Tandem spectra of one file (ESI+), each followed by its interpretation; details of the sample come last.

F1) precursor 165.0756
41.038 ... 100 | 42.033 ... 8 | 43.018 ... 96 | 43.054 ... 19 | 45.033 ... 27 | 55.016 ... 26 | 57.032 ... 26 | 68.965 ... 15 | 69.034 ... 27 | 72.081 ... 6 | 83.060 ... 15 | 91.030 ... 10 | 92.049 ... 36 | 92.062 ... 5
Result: C6H13O5+; most likely C6H12O5 as [M+H]+. No structure assigned. This scan alone may not settle the call. Estimated probability 0.89. Elutes at 1.2 min.
Annotated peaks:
- 41.038 C3H5+
- 43.018 C2H3O+
- 43.054 C3H7+
- 45.033 C2H5O+
- 69.034 C4H5O+ loss of C2H8O4
Possible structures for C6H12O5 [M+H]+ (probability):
- 2-[(1R)-1,2-dihydroxyethyl]oxolane-3,4-diol, OCC(O)C1OCC(O)C1O (22%)
- 1,5-anhydro-glucitol, OCC1OCC(O)C(O)C1O (11%)
- 1-[(2R)-oxiran-2-yl]butane-1,2,3,4-tetrol, OCC(O)C(O)C(O)C1CO1 (4%)
- not listed (63%)

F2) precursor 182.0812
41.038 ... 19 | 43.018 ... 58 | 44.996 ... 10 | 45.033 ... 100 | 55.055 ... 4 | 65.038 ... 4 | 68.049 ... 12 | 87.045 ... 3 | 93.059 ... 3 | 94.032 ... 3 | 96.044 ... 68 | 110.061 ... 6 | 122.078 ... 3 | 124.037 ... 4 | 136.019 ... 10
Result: Ion formula probably C9H12NO3+. Estimated probability 0.60. Elutes at 1.2 min.
Annotated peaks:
- 41.038 C3H5+
- 43.018 C2H3O+
- 44.996 CHO2+
- 45.033 C2H5O+
- 55.055 C4H7+
- 65.038 C5H5+
- 68.049 C4H6N+
- 96.044 C5H6NO+ loss of C4H6O2
Possible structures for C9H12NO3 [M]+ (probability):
- O=C(O)CCC[n+]1cccc(O)c1 (in silico) (18%)
- not listed (82%)

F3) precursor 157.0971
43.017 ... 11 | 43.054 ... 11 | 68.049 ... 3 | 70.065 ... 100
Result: C7H13N2O2+; most likely C7H12N2O2 as [M+H]+. No structure assigned. Estimated probability 0.82. Elutes at 1.3 min.
Annotated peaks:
- 43.017 C2H3O+
- 43.054 C3H7+
- 70.065 C4H8N+ loss of C3H5NO2
Possible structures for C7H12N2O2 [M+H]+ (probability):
- CC(=O)NC1CCCNC1=O (7%)
- 1-acetylpyrrolidine-2-carboxamide, CC(=O)N1CCCC1C(N)=O (4%)
- not listed (89%)

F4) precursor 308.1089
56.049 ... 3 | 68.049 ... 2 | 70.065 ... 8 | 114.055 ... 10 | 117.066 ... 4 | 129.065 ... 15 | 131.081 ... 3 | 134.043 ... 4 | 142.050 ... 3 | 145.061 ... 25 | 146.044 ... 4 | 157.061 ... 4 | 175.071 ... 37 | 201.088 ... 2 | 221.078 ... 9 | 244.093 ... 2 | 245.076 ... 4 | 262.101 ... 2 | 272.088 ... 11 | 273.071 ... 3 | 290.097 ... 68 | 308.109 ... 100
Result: [M+H]+ of C10H17N3O8, probably Aspergillomarasmine A, NC(CNC(CNC(CC(=O)O)C(=O)O)C(=O)O)C(=O)O. Likely class: Carboxylic acids and derivatives. Estimated probability 0.72. Elutes at 1.2 min.
Annotated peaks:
- 56.049 C3H6N+
- 70.065 C4H8N+
- 114.055 C5H8NO2+
- 117.066 C4H9N2O2+
- 129.065 C5H9N2O2+
- 131.081 C5H11N2O2+
- 142.050 C6H8NO3+
- 145.061 C5H9N2O3+
- 146.044 C5H8NO4+
- 157.061 C6H9N2O3+
- 175.071 C6H11N2O4+
- 221.078 C7H13N2O6+ loss of C3H5NO2
- 245.076 C9H13N2O6+ loss of CH5NO2
- 272.088 C10H14N3O6+ loss of 2 H2O
- 273.071 C10H13N2O7+ loss of H2O + NH3
- 290.097 C10H16N3O7+ loss of H2O
- 308.109 precursor
Possible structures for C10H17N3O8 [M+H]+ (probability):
- Aspergillomarasmine A, NC(CNC(CNC(CC(=O)O)C(=O)O)C(=O)O)C(=O)O (72%)
- not listed (28%)

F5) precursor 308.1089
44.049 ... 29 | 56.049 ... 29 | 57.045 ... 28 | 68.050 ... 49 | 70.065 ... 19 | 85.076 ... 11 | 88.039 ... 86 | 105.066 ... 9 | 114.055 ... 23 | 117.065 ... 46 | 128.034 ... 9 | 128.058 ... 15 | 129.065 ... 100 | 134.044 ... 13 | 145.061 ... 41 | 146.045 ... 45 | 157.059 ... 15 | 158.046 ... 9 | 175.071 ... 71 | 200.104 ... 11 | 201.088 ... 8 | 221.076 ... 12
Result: [M+H]+ of C10H17N3O8; best candidate, uncertain: Aspergillomarasmine A, NC(CNC(CNC(CC(=O)O)C(=O)O)C(=O)O)C(=O)O. Likely class: Carboxylic acids and derivatives. Estimated probability 0.60. Elutes at 1.2 min.
Annotated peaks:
- 44.049 C2H6N+
- 56.049 C3H6N+
- 57.045 C2H5N2+
- 68.050 C4H6N+
- 70.065 C4H8N+
- 85.076 C4H9N2+
- 88.039 C3H6NO2+
- 105.066 C3H9N2O2+
- 114.055 C5H8NO2+
- 117.065 C4H9N2O2+
- 128.034 C5H6NO3+
- 129.065 C5H9N2O2+
- 134.044 C4H8NO4+
- 145.061 C5H9N2O3+
- 146.045 C5H8NO4+
- 175.071 C6H11N2O4+
- 200.104 C8H14N3O3+
- 201.088 C8H13N2O4+
- 221.076 C7H13N2O6+ loss of C3H5NO2
Possible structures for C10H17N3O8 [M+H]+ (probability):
- Aspergillomarasmine A, NC(CNC(CNC(CC(=O)O)C(=O)O)C(=O)O)C(=O)O (60%)
- NC(CN(CC(=O)O)CC(=O)O)N(CC(=O)O)CC(=O)O (4%)
- not listed (36%)

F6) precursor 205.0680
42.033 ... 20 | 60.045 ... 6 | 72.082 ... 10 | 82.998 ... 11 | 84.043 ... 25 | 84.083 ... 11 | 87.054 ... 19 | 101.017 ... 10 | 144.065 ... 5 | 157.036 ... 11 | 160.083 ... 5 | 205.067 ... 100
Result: The ion is C6H14NaO6+. Another ion of the same compound would help confirm this. Elutes at 1.1 min.

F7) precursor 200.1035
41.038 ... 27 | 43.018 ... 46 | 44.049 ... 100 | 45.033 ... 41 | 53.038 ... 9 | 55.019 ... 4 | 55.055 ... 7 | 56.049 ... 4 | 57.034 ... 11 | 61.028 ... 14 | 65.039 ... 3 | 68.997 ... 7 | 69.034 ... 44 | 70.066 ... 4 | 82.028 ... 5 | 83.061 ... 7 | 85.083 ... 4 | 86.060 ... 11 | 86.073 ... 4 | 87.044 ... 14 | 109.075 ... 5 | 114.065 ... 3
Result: Ion formula probably C8H14N3O3+. This scan alone may not settle the call. Estimated probability 0.80. Elutes at 1.2 min.
Annotated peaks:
- 41.038 C3H5+
- 43.018 C2H3O+
- 44.049 C2H6N+
- 45.033 C2H5O+
- 53.038 C4H5+
- 55.055 C4H7+
- 56.049 C3H6N+
- 57.034 C3H5O+
- 61.028 C2H5O2+
- 68.997 C3HO2+
- 69.034 C4H5O+
- 82.028 C4H4NO+
- 83.061 C4H7N2+
- 86.060 C4H8NO+
- 87.044 C4H7O2+
- 109.075 C6H9N2+ loss of C2H5NO3

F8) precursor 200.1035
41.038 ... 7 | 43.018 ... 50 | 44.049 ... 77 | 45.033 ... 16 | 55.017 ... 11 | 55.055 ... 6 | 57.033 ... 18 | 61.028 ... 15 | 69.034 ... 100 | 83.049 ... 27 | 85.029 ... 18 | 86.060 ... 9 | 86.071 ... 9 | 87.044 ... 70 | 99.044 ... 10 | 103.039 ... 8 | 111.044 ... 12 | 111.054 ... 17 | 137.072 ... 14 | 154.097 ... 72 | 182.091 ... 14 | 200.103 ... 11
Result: Ion formula probably C8H14N3O3+. Estimated probability 0.69. Elutes at 1.2 min.
Annotated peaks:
- 41.038 C3H5+
- 43.018 C2H3O+
- 44.049 C2H6N+
- 45.033 C2H5O+
- 55.017 C3H3O+
- 57.033 C3H5O+
- 61.028 C2H5O2+
- 69.034 C4H5O+
- 83.049 C5H7O+
- 85.029 C4H5O2+
- 86.060 C4H8NO+
- 86.071 C3H8N3+
- 87.044 C4H7O2+
- 99.044 C5H7O2+
- 103.039 C4H7O3+ loss of C4H7N3
- 111.044 C6H7O2+ loss of C2H7N3O
- 111.054 C5H7N2O+ loss of C3H7NO2
- 137.072 C7H9N2O+ loss of CH5NO2
- 154.097 C7H12N3O+ loss of CH2O2
- 182.091 C8H12N3O2+ loss of H2O
- 200.103 precursor

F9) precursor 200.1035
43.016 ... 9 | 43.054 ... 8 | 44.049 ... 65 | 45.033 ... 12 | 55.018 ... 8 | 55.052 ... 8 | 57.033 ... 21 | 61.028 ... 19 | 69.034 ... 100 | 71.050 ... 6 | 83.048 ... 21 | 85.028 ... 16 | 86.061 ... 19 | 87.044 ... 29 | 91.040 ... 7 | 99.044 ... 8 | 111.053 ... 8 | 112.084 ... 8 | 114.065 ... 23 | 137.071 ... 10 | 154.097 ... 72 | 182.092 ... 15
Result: Ion formula probably C8H14N3O3+. Estimated probability 0.69. Elutes at 1.2 min.
Annotated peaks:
- 43.054 C3H7+
- 44.049 C2H6N+
- 45.033 C2H5O+
- 55.018 C3H3O+
- 57.033 C3H5O+
- 61.028 C2H5O2+
- 69.034 C4H5O+
- 71.050 C4H7O+
- 83.048 C5H7O+
- 85.028 C4H5O2+
- 86.061 C4H8NO+
- 87.044 C4H7O2+
- 99.044 C5H7O2+
- 114.065 C4H8N3O+ loss of C4H6O2
- 137.071 C7H9N2O+ loss of CH5NO2
- 154.097 C7H12N3O+ loss of CH2O2
- 182.092 C8H12N3O2+ loss of H2O

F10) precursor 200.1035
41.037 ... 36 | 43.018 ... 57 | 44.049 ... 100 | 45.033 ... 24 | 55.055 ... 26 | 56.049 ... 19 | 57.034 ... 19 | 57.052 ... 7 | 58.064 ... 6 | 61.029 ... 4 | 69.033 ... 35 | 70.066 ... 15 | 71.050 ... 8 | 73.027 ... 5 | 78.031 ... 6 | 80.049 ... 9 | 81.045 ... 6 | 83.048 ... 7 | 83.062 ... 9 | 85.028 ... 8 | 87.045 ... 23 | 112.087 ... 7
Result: C8H14N3O3+; most likely C8H13N3O3 as [M+H]+. No structure assigned. This scan alone may not settle the call. Estimated probability 0.86. Elutes at 1.2 min.
Annotated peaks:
- 43.018 C2H3O+
- 44.049 C2H6N+
- 45.033 C2H5O+
- 55.055 C4H7+
- 56.049 C3H6N+
- 57.034 C3H5O+
- 58.064 C3H8N+
- 61.029 C2H5O2+
- 69.033 C4H5O+
- 70.066 C4H8N+
- 71.050 C4H7O+
- 80.049 C5H6N+
- 81.045 C4H5N2+
- 83.048 C5H7O+
- 85.028 C4H5O2+
- 87.045 C4H7O2+
- 112.087 C5H10N3+ loss of C3H4O3
Possible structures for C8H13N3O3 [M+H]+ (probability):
- 4-(2-imino-3-methyl-5-oxoimidazolidin-1-yl)butanoic acid, CN1CC(=O)N(CCCC(=O)O)C1=N (23%)
- not listed (77%)

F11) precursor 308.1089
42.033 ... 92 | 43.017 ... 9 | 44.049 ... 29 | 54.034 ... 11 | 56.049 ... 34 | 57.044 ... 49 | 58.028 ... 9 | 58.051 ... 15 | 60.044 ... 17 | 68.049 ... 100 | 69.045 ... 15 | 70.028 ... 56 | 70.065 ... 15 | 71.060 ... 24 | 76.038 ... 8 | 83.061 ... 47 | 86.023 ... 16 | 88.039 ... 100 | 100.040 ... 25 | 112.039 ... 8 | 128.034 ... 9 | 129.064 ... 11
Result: C10H18N3O8+; most likely C10H17N3O8 as [M+H]+. No structure assigned. Likely class: Carboxylic acids and derivatives. Estimated probability 0.77. Elutes at 1.1 min.
Annotated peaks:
- 42.033 C2H4N+
- 43.017 C2H3O+
- 44.049 C2H6N+
- 54.034 C3H4N+
- 56.049 C3H6N+
- 57.044 C2H5N2+
- 58.028 C2H4NO+
- 60.044 C2H6NO+
- 68.049 C4H6N+
- 69.045 C3H5N2+
- 70.028 C3H4NO+
- 70.065 C4H8N+
- 71.060 C3H7N2+
- 76.038 C2H6NO2+
- 83.061 C4H7N2+
- 86.023 C3H4NO2+
- 88.039 C3H6NO2+
- 100.040 C4H6NO2+
- 112.039 C5H6NO2+
- 128.034 C5H6NO3+
Possible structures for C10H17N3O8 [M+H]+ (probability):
- Aspergillomarasmine A, NC(CNC(CNC(CC(=O)O)C(=O)O)C(=O)O)C(=O)O (44%)
- NC(CNCC(N)C(C(=O)O)C(=O)O)C(C(=O)O)C(=O)O (4%)
- not listed (52%)

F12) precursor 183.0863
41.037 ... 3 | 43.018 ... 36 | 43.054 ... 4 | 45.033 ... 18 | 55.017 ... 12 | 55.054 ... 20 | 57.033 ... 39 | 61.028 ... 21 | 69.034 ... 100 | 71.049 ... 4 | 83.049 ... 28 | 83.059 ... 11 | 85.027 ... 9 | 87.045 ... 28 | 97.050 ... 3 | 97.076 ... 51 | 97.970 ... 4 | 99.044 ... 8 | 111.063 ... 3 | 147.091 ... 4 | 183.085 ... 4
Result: Tentatively Mannitol, OCC(O)C(O)C(O)C(O)CO or a related isomer (C6H14O6, [M+H]+). Estimated probability 0.62. Elutes at 1.3 min.
Annotated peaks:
- 43.018 C2H3O+
- 43.054 C3H7+
- 45.033 C2H5O+
- 55.017 C3H3O+
- 55.054 C4H7+
- 57.033 C3H5O+
- 61.028 C2H5O2+
- 69.034 C4H5O+
- 71.049 C4H7O+
- 83.049 C5H7O+
- 87.045 C4H7O2+ loss of C2H8O4
- 99.044 C5H7O2+ loss of CH8O4
- 183.085 precursor
Possible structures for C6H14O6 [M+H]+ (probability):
- Mannitol, OCC(O)C(O)C(O)C(O)CO (62%)
- 2-(hydroxymethyl)pentane-1,2,3,4,5-pentol, OCC(O)C(O)C(O)(CO)CO (4%)
- hexane-1,1,2,4,5,6-hexol, OCC(O)C(O)CC(O)C(O)O (3%)
- OCC(O)C(O)C(O)CC(O)O (in silico) (3%)
- not listed (28%)

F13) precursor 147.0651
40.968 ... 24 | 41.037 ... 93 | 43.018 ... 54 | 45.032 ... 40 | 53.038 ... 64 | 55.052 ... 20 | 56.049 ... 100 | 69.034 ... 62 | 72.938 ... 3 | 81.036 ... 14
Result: The ion is C6H11O4+. Another ion of the same compound would help confirm this. Elutes at 1.1 min.

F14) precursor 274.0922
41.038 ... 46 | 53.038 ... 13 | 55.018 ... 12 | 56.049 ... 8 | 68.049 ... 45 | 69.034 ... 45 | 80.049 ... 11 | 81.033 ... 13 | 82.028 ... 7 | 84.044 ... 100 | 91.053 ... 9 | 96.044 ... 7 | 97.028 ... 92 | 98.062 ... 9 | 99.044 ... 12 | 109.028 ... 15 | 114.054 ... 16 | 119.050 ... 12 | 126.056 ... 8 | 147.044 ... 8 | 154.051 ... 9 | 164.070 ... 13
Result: The ion is C11H16NO7+. This scan alone may not settle the call. Estimated probability 0.97. Elutes at 1.2 min.
Annotated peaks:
- 41.038 C3H5+
- 53.038 C4H5+
- 55.018 C3H3O+
- 56.049 C3H6N+
- 68.049 C4H6N+
- 69.034 C4H5O+
- 80.049 C5H6N+
- 81.033 C5H5O+
- 82.028 C4H4NO+
- 84.044 C4H6NO+
- 91.053 C7H7+
- 96.044 C5H6NO+
- 97.028 C5H5O2+
- 99.044 C5H7O2+
- 109.028 C6H5O2+
- 114.054 C5H8NO2+
- 119.050 C8H7O+
- 147.044 C9H7O2+
- 164.070 C9H10NO2+
Possible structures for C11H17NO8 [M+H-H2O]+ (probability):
- N-Fructosyl pyroglutamate, O=C(O)C1CCC(=O)N1CC1(O)OC(CO)C(O)C1O (11%)
- O=C(O)C1CCC(=O)N1CC1(O)OCC(O)C(O)C1O (6%)
- O=C(CN1C(=O)CCC1C(=O)O)C(O)C(O)C(O)CO (4%)
- not listed (79%)

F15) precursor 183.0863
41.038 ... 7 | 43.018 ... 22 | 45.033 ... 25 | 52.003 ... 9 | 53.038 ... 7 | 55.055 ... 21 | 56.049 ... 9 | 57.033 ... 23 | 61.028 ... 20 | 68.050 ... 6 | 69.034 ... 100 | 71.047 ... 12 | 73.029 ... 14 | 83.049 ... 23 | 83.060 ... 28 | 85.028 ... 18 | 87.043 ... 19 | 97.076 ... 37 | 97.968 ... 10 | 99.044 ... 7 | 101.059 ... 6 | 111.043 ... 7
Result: Tentatively Mannitol, OCC(O)C(O)C(O)C(O)CO or a related isomer (C6H14O6, [M+H]+). Likely class: Organooxygen compounds. Estimated probability 0.62. Elutes at 1.3 min.
Annotated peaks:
- 41.038 C3H5+
- 43.018 C2H3O+
- 45.033 C2H5O+
- 53.038 C4H5+
- 55.055 C4H7+
- 57.033 C3H5O+
- 61.028 C2H5O2+
- 69.034 C4H5O+
- 73.029 C3H5O2+
- 83.049 C5H7O+
- 85.028 C4H5O2+ loss of C2H10O4
- 87.043 C4H7O2+ loss of C2H8O4
- 99.044 C5H7O2+ loss of CH8O4
- 101.059 C5H9O2+ loss of CH6O4
- 111.043 C6H7O2+ loss of H8O4
Possible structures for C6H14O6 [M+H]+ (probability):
- Mannitol, OCC(O)C(O)C(O)C(O)CO (62%)
- 2-(hydroxymethyl)pentane-1,2,3,4,5-pentol, OCC(O)C(O)C(O)(CO)CO (4%)
- hexane-1,1,2,4,5,6-hexol, OCC(O)C(O)CC(O)C(O)O (3%)
- OCC(O)C(O)C(O)CC(O)O (in silico) (3%)
- not listed (28%)

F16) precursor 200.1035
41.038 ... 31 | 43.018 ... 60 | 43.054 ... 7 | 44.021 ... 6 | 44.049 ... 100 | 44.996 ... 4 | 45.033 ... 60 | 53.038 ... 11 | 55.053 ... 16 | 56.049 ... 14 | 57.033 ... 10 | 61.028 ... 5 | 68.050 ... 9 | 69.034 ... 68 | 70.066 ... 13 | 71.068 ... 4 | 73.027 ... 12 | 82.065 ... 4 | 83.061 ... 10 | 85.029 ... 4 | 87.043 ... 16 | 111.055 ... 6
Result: C8H14N3O3+; most likely C8H13N3O3 as [M+H]+. No structure assigned. This scan alone may not settle the call. Estimated probability 0.87. Elutes at 1.2 min.
Annotated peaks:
- 41.038 C3H5+
- 43.018 C2H3O+
- 43.054 C3H7+
- 44.049 C2H6N+
- 44.996 CHO2+
- 45.033 C2H5O+
- 53.038 C4H5+
- 55.053 C4H7+
- 56.049 C3H6N+
- 57.033 C3H5O+
- 61.028 C2H5O2+
- 68.050 C4H6N+
- 69.034 C4H5O+
- 70.066 C4H8N+
- 83.061 C4H7N2+
- 85.029 C4H5O2+
- 111.055 C5H7N2O+ loss of C3H7NO2
Possible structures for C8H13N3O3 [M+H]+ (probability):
- 4-(2-imino-3-methyl-5-oxoimidazolidin-1-yl)butanoic acid, CN1CC(=O)N(CCCC(=O)O)C1=N (23%)
- not listed (77%)

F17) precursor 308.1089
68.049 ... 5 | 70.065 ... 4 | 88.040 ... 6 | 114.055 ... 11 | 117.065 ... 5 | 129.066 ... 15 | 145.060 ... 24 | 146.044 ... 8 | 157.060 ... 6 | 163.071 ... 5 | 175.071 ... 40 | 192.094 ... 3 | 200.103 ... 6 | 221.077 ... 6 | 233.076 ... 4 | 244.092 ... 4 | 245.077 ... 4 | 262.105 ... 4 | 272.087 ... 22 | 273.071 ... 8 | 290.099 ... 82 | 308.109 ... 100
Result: [M+H]+ of C10H17N3O8, probably Aspergillomarasmine A, NC(CNC(CNC(CC(=O)O)C(=O)O)C(=O)O)C(=O)O. Likely class: Carboxylic acids and derivatives. Estimated probability 0.73. Elutes at 1.1 min.
Annotated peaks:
- 68.049 C4H6N+
- 70.065 C4H8N+
- 88.040 C3H6NO2+
- 114.055 C5H8NO2+
- 117.065 C4H9N2O2+
- 129.066 C5H9N2O2+
- 145.060 C5H9N2O3+
- 146.044 C5H8NO4+
- 157.060 C6H9N2O3+
- 163.071 C5H11N2O4+
- 175.071 C6H11N2O4+
- 200.103 C8H14N3O3+
- 221.077 C7H13N2O6+ loss of C3H5NO2
- 233.076 C8H13N2O6+ loss of C2H5NO2
- 244.092 C9H14N3O5+ loss of CH2O2 + H2O
- 245.077 C9H13N2O6+ loss of CH5NO2
- 272.087 C10H14N3O6+ loss of 2 H2O
- 273.071 C10H13N2O7+ loss of H2O + NH3
- 290.099 C10H16N3O7+ loss of H2O
- 308.109 precursor
Possible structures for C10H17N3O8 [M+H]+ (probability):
- Aspergillomarasmine A, NC(CNC(CNC(CC(=O)O)C(=O)O)C(=O)O)C(=O)O (73%)
- not listed (27%)

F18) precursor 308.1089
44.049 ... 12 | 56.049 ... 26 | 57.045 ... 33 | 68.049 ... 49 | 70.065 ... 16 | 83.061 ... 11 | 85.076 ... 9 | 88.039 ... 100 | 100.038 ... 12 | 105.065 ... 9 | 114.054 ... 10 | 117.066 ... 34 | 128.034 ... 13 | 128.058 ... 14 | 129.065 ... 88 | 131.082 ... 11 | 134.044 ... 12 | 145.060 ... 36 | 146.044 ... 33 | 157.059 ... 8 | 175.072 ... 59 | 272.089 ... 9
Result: [M+H]+ of C10H17N3O8; best candidate, uncertain: Aspergillomarasmine A, NC(CNC(CNC(CC(=O)O)C(=O)O)C(=O)O)C(=O)O. Likely class: Carboxylic acids and derivatives. Estimated probability 0.60. Elutes at 1.1 min.
Annotated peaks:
- 44.049 C2H6N+
- 56.049 C3H6N+
- 57.045 C2H5N2+
- 68.049 C4H6N+
- 70.065 C4H8N+
- 83.061 C4H7N2+
- 85.076 C4H9N2+
- 88.039 C3H6NO2+
- 100.038 C4H6NO2+
- 105.065 C3H9N2O2+
- 114.054 C5H8NO2+
- 117.066 C4H9N2O2+
- 128.034 C5H6NO3+
- 129.065 C5H9N2O2+
- 131.082 C5H11N2O2+
- 134.044 C4H8NO4+
- 145.060 C5H9N2O3+
- 146.044 C5H8NO4+
- 175.072 C6H11N2O4+
- 272.089 C10H14N3O6+ loss of 2 H2O
Possible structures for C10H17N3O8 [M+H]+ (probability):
- Aspergillomarasmine A, NC(CNC(CNC(CC(=O)O)C(=O)O)C(=O)O)C(=O)O (60%)
- NC(CN(CC(=O)O)CC(=O)O)N(CC(=O)O)CC(=O)O (4%)
- not listed (36%)

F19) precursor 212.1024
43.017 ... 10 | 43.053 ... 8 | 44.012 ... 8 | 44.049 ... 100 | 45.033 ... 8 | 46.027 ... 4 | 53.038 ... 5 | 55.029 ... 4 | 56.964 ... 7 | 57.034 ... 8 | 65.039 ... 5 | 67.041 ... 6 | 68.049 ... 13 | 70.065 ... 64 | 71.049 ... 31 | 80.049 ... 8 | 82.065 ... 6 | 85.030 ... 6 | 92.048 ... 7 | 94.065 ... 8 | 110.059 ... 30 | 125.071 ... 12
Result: Ion formula probably C9H14N3O3+. Estimated probability 0.67. Elutes at 1.2 min.
Annotated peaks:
- 43.017 C2H3O+
- 43.053 C3H7+
- 44.049 C2H6N+
- 45.033 C2H5O+
- 53.038 C4H5+
- 55.029 C2H3N2+
- 57.034 C3H5O+
- 65.039 C5H5+
- 68.049 C4H6N+
- 70.065 C4H8N+
- 71.049 C4H7O+
- 80.049 C5H6N+
- 82.065 C5H8N+
- 92.048 C6H6N+
- 94.065 C6H8N+
- 110.059 C6H8NO+
- 125.071 C6H9N2O+ loss of C3H5NO2

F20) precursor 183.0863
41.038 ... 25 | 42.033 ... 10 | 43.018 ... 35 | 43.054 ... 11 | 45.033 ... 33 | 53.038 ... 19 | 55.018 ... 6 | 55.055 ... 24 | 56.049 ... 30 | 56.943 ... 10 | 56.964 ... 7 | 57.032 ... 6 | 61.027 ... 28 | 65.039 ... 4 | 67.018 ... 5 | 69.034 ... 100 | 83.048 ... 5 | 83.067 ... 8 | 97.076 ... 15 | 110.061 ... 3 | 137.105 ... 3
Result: Tentatively Mannitol, OCC(O)C(O)C(O)C(O)CO or a related isomer (C6H14O6, [M+H]+). Likely class: Organooxygen compounds. Estimated probability 0.53. Elutes at 1.3 min.
Annotated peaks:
- 41.038 C3H5+
- 43.018 C2H3O+
- 43.054 C3H7+
- 45.033 C2H5O+
- 53.038 C4H5+
- 55.018 C3H3O+
- 55.055 C4H7+
- 61.027 C2H5O2+
- 67.018 C4H3O+
- 69.034 C4H5O+
- 83.048 C5H7O+
Possible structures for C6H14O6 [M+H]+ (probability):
- Mannitol, OCC(O)C(O)C(O)C(O)CO (53%)
- 3-[(1S)-1,2-dihydroxyethoxy]butane-1,2,4-triol, OCC(O)OC(CO)C(O)CO (5%)
- 4-(hydroxymethoxy)pentane-1,2,3,5-tetrol, OCOC(CO)C(O)C(O)CO (4%)
- hexane-1,1,2,3,4,6-hexol, OCCC(O)C(O)C(O)C(O)O (4%)
- not listed (34%)

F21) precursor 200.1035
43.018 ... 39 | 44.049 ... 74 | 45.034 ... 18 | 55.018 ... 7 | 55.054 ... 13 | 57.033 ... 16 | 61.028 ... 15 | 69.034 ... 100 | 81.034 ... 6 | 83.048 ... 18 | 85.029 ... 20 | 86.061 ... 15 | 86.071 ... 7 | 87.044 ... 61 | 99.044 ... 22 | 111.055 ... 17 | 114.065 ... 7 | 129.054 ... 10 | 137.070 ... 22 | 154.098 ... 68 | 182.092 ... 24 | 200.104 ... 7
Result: Ion formula probably C8H14N3O3+. Estimated probability 0.69. Elutes at 1.2 min.
Annotated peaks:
- 43.018 C2H3O+
- 44.049 C2H6N+
- 45.034 C2H5O+
- 55.018 C3H3O+
- 55.054 C4H7+
- 57.033 C3H5O+
- 61.028 C2H5O2+
- 69.034 C4H5O+
- 81.034 C5H5O+
- 83.048 C5H7O+
- 85.029 C4H5O2+
- 86.061 C4H8NO+
- 86.071 C3H8N3+
- 87.044 C4H7O2+
- 99.044 C5H7O2+
- 111.055 C5H7N2O+ loss of C3H7NO2
- 114.065 C4H8N3O+ loss of C4H6O2
- 129.054 C6H9O3+ loss of C2H5N3
- 137.070 C7H9N2O+ loss of CH5NO2
- 154.098 C7H12N3O+ loss of CH2O2
- 182.092 C8H12N3O2+ loss of H2O
- 200.104 precursor

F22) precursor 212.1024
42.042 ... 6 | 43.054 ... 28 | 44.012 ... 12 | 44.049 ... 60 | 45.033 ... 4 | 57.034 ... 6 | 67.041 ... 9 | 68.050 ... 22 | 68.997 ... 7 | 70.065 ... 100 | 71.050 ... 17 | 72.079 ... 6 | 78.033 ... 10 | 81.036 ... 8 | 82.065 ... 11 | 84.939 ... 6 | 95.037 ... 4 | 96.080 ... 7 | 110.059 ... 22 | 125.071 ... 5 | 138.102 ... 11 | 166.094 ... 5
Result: Ion formula probably C9H14N3O3+. Estimated probability 0.67. Elutes at 1.3 min.
Annotated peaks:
- 43.054 C3H7+
- 44.012 CH2NO+
- 44.049 C2H6N+
- 45.033 C2H5O+
- 57.034 C3H5O+
- 68.050 C4H6N+
- 68.997 C3HO2+
- 70.065 C4H8N+
- 71.050 C4H7O+
- 78.033 C5H4N+
- 82.065 C5H8N+
- 96.080 C6H10N+
- 110.059 C6H8NO+
- 125.071 C6H9N2O+ loss of C3H5NO2
- 138.102 C7H12N3+ loss of C2H2O3

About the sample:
Organism or sample type: Penicillium atrosanguineum
MS platform: 6545 Q-TOF LC/MS
Preparation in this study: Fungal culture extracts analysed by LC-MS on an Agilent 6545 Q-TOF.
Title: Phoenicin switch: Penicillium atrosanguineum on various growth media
